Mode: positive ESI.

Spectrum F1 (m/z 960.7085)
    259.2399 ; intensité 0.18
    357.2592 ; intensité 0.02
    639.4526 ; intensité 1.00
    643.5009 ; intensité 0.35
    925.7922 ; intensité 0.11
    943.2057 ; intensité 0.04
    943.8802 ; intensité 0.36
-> Best ion formula, uncertain: C63H94NO6+. This scan alone may not settle the call. Estimated probability 0.71. Retention time: 1562 s.

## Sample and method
Species: Homo sapiens
Acquired on: LTQ Velos ETD
Preparation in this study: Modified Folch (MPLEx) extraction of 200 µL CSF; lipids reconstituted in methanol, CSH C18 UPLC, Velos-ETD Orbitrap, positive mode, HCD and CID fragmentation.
Method: lipidomics LC-MS/MS positive mode
Material: cerebrospinal fluid
Clinical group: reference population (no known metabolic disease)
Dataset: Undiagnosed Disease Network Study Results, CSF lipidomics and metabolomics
